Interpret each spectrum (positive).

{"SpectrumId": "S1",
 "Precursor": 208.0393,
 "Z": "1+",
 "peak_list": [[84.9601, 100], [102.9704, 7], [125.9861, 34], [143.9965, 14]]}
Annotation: Probably not a sample metabolite as such: calcium adduct ion, CaC7H10N3O2+. tR 36.2 min.

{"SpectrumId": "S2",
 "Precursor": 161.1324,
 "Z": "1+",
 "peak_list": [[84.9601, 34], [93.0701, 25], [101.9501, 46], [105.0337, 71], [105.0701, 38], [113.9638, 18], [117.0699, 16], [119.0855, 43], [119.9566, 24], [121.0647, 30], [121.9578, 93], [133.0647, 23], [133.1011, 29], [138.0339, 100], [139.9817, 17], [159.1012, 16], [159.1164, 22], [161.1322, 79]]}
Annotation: Tentative composition C12H17+. May be an in-source fragment. Much of the strong signal is not assigned to this ion. tR 36.2 min.

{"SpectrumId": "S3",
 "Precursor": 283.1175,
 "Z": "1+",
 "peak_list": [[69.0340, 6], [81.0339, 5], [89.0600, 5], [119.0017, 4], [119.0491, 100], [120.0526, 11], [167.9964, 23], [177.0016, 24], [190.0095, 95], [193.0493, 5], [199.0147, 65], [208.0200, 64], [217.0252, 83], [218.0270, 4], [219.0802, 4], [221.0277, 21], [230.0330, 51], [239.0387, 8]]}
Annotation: Tentative composition C14H19O6+. Much of the strong signal is not assigned to this ion. tR 36.2 min.

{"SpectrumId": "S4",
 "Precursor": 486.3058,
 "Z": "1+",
 "peak_list": [[81.0703, 7, "C6H9+"], [84.0810, 5, "C5H10N+"], [100.1123, 36, "C6H14N+"], [101.0235, 9, "C4H5O3+"], [102.0915, 5, "C5H12NO+"], [105.0700, 5, "C8H9+"], [116.1069, 8, "C6H14NO+"], [119.0337, 6, "C4H7O4+"], [123.1166, 25, "C9H15+"], [145.0492, 7, "C6H9O4+"], [187.0961, 5, "C9H15O4+"], [202.1071, 4, "C9H16NO4+"], [204.1226, 4, "C9H18NO4+"], [219.1736, 11, "C15H23O+"], [244.1537, 100, "C12H22NO4+"], [245.1569, 13]]}
Annotation: Tentative composition C25H44NO8+. tR 36.2 min.
Ranked candidates for C25H43NO8 [M+H]+: 11% CC(C)OC(=O)CCC(=O)OCCN1C(C)(C)CC(OC(=O)CCC(=O)OC(C)C)CC1(C)C (in silico); 89% something else

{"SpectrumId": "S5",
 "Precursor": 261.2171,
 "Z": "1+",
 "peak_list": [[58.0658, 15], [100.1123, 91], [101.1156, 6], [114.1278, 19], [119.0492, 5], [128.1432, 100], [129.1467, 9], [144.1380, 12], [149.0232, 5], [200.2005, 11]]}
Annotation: Ranked ion formulas (unconfirmed): C13H29N2O3+, score 0.60. If C13H29N2O3+: fragment formulas: 200.2005 C12H26NO+, 144.1380 C8H18NO+, 128.1432 C8H18N+, 119.0492 C8H7O+, 114.1278 C7H16N+, 100.1123 C6H14N+, 58.0658 C3H8N+. tR 36.2 min.

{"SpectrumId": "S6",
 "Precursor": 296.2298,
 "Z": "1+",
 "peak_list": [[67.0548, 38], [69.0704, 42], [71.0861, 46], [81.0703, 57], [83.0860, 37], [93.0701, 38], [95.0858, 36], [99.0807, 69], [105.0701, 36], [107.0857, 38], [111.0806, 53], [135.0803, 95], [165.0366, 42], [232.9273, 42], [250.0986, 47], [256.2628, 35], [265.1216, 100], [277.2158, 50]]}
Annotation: The ion is C18H31O3+. What was isolated is the M+1 isotope of that ion. tR 36.2 min.

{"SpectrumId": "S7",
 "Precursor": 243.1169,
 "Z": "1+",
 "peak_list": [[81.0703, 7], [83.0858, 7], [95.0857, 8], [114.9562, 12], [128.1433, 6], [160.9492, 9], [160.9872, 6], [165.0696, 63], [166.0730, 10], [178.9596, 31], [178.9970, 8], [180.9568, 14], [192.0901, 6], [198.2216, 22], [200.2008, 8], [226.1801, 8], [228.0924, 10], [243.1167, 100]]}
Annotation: Tentative composition C19H15+. tR 36.2 min.

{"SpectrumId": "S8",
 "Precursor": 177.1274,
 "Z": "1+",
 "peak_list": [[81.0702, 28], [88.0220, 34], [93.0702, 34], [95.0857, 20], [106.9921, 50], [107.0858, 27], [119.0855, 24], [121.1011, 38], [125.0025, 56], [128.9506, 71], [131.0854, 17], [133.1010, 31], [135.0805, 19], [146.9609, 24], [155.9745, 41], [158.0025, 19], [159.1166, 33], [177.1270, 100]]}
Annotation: The ion is C12H17O+. tR 36.2 min.

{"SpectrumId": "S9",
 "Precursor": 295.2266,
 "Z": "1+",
 "peak_list": [[67.0548, 45, "C5H7+"], [71.0861, 48, "C5H11+"], [81.0703, 57, "C6H9+"], [83.0860, 40, "C6H11+"], [93.0702, 44, "C7H9+"], [95.0858, 42, "C7H11+"], [99.0806, 40, "C6H11O+"], [105.0700, 42, "C8H9+"], [107.0857, 40, "C8H11+"], [111.0807, 51, "C7H11O+"], [133.0647, 39, "C9H9O+"], [135.0803, 71, "C9H11O+"], [147.1166, 41, "C11H15+"], [151.1115, 40, "C10H15O+"], [232.9274, 38], [250.0984, 36], [265.1216, 100], [277.2155, 54, "C18H29O2+ loss of H2O"]]}
Annotation: Ion C18H31O3+, likely [M+H]+ of C18H30O3; structure open. tR 36.3 min.

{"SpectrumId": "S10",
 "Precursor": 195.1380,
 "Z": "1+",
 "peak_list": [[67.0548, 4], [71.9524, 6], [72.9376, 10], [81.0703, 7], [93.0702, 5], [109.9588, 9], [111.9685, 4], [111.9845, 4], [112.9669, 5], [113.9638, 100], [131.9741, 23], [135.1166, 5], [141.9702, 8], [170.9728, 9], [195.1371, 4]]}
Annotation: Ion C12H19O2+, likely [M+H]+ of C12H18O2; structure open. Much of the strong signal is not assigned to this ion. tR 36.3 min.

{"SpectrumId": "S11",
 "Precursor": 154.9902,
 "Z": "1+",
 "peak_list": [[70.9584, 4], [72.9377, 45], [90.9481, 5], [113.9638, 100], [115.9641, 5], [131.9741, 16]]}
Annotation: Reads as inorganic or metal-containing ion. tR 36.3 min.

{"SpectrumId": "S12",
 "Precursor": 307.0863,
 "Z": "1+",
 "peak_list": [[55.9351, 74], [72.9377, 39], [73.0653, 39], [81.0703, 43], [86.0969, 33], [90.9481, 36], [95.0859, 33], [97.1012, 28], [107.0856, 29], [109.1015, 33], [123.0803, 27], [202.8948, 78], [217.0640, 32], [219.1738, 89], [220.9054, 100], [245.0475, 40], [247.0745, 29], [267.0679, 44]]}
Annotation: Fragments with one fitting formula: 123.0803 C8H11O+, 109.1015 C8H13+, 107.0856 C8H11+, 97.1012 C7H13+, 95.0859 C7H11+, 86.0969 C5H12N+, 81.0703 C6H9+, 73.0653 C4H9O+. tR 36.3 min.

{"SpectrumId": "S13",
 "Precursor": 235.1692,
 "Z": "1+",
 "peak_list": [[57.0706, 15, "C4H9+"], [67.0546, 5, "C5H7+"], [69.0704, 6, "C5H9+"], [79.0547, 7, "C6H7+"], [81.0703, 7, "C6H9+"], [83.0858, 6, "C6H11+"], [93.0702, 14, "C7H9+"], [95.0860, 9, "C7H11+"], [107.0856, 13, "C8H11+"], [119.0855, 12, "C9H11+"], [121.0645, 10, "C8H9O+"], [121.1011, 15, "C9H13+"], [133.1010, 6, "C10H13+"], [179.1064, 23, "C11H15O2+ loss of C4H8"], [193.0492, 17], [217.1592, 9, "C15H21O+ loss of H2O"], [219.1738, 9], [235.1687, 100, "C15H23O2+ (precursor)"]]}
Annotation: Ion C15H23O2+, likely [M+H]+ of C15H22O2; structure open. tR 36.3 min.
Ranked candidates for C15H22O2 [M+H]+: 12% 3,5-Ditert-butyl-4-hydroxybenzaldehyde, CC(C)(C)c1cc(C=O)cc(C(C)(C)C)c1O; 88% something else

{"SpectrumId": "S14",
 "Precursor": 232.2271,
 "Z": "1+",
 "peak_list": [[58.0656, 16, "C3H8N+"], [86.0969, 23, "C5H12N+"], [93.0700, 20, "C7H9+"], [95.0858, 17, "C7H11+"], [100.1124, 68, "C6H14N+"], [105.9630, 23], [121.0649, 60], [128.1433, 98, "C8H18N+"], [149.9525, 18], [158.1538, 17, "C9H20NO+ loss of C4H10O"], [162.0427, 22], [172.1693, 53, "C10H22NO+ loss of C3H8O"], [174.1268, 27], [186.1848, 100, "C11H24NO+ loss of C2H6O"], [190.9439, 16], [208.9547, 73], [214.2160, 19, "C13H28NO+ loss of H2O"], [232.2261, 49, "C13H30NO2+ (precursor)"]]}
Annotation: Tentative composition C13H30NO2+. tR 36.3 min.

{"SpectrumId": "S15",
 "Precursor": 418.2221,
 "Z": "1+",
 "peak_list": [[57.0706, 14, "C4H9+"], [69.0339, 10, "C4H5O+"], [71.0861, 28, "C5H11+"], [85.1017, 13, "C6H13+"], [105.0700, 100, "C8H9+"], [106.0735, 12], [111.0439, 5, "C6H7O2+"], [119.0492, 12, "C8H7O+"], [121.0648, 36, "C8H9O+"], [129.0543, 8, "C6H9O3+"], [147.0648, 5, "C6H11O4+"], [149.0231, 21, "C8H5O3+"], [167.0702, 21, "C9H11O3+"], [181.0491, 9, "C9H9O4+"]]}
Annotation: Tentative composition C23H32NO6+. tR 36.3 min.

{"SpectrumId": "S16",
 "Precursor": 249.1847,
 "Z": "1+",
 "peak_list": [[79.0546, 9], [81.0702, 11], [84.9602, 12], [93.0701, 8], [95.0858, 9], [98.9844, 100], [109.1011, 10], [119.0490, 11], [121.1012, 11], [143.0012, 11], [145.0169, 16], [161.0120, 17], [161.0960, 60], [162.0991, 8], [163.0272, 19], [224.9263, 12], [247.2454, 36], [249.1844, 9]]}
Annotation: Ion C16H25O2+, likely [M+H]+ of C16H24O2; structure open. Much of the strong signal is not assigned to this ion. tR 36.3 min.

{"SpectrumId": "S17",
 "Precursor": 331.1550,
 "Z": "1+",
 "peak_list": [[94.0654, 25, "C6H8N+"], [98.9844, 34], [119.0604, 36, "C7H7N2+"], [137.0707, 10, "C7H9N2O+"], [195.0914, 14, "C13H11N2+"], [212.1178, 100, "C13H14N3+"], [213.1212, 16], [238.0970, 18, "C14H12N3O+ loss of C6H7N"], [331.1541, 9, "C20H19N4O+ (precursor)"]]}
Annotation: Tentative composition C20H19N4O+. tR 36.3 min.
Ranked candidates for C20H18N4O [M+H]+: 34% 1-(N,N'-diphenylcarbamimidoyl)-3-phenylurea, O=C(NC(=Nc1ccccc1)Nc1ccccc1)Nc1ccccc1; 66% something else

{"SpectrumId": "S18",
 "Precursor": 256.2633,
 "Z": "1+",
 "peak_list": [[57.0706, 27, "C4H9+"], [69.0703, 15, "C5H9+"], [81.0702, 23, "C6H9+"], [83.0860, 23, "C6H11+"], [84.9599, 18], [93.0700, 16, "C7H9+"], [95.0857, 16, "C7H11+"], [98.9842, 17], [99.0806, 20, "C6H11O+"], [109.1014, 29, "C8H13+"], [121.0646, 18], [137.0230, 17], [142.1224, 40, "C8H16NO+"], [149.1319, 15], [195.0914, 37], [195.1376, 65], [232.9250, 20], [256.2628, 100, "C16H34NO+ (precursor)"]]}
Annotation: Tentative composition C16H34NO+. This scan alone may not settle the call. tR 36.3 min.

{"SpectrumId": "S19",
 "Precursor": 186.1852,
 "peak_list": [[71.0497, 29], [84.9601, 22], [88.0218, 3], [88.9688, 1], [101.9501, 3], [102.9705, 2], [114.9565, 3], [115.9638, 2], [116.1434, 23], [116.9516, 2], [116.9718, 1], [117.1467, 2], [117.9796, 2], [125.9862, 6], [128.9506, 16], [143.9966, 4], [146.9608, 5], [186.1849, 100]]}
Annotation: Tentative composition C11H24NO+. May be an in-source fragment. tR 36.3 min.

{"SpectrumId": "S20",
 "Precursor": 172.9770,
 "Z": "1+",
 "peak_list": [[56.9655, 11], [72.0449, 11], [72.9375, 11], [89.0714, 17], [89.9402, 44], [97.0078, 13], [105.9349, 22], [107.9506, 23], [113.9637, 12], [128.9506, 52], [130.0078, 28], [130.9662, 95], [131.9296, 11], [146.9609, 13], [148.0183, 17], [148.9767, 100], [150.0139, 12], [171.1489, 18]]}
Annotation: Reads as inorganic or metal-containing ion. tR 36.4 min.

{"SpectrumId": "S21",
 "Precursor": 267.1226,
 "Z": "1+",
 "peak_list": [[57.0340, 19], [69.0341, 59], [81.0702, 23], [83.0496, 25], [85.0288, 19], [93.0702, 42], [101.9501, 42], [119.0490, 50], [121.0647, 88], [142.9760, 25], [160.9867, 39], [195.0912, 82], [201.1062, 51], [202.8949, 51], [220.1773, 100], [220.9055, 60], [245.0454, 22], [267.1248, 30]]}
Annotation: Ion C14H19O5+, likely [M+H]+ of C14H18O5; structure open. tR 36.4 min.

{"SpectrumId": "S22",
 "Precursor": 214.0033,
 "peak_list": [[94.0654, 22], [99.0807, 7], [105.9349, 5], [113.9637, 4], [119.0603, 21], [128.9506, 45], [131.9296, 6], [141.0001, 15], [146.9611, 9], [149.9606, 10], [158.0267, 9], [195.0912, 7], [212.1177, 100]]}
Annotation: Unassigned. tR 36.4 min.

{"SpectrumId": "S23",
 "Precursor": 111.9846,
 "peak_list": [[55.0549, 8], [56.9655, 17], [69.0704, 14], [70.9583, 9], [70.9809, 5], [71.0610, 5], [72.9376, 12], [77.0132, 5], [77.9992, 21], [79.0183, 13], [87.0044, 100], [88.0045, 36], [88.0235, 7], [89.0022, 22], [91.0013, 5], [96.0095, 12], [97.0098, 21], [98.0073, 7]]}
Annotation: Unknown. tR 36.4 min.

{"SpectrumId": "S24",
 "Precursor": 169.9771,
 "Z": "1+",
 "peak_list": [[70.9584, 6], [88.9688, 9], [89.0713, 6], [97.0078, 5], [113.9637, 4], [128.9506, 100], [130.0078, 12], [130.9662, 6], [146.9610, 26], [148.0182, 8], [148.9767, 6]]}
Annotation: Reads as inorganic or metal-containing ion. tR 36.4 min.

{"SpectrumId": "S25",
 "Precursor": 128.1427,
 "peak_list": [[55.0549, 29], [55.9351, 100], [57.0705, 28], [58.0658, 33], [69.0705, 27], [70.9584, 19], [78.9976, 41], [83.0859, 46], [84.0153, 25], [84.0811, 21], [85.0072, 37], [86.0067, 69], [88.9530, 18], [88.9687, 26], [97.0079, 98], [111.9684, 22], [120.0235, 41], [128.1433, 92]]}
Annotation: Mass differences fit C2H7N to 83.0859, C3H9N to 69.0705. Fragments with one fitting formula: 84.0811 C5H10N+, 83.0859 C6H11+. tR 36.4 min.

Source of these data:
Organism: Nelumbo nucifera
Acquired on: Q Exactive
Study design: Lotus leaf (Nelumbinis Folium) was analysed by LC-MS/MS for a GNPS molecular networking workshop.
Run details: method: Q Exactive; material: leaf
Study: Workshop molecular network
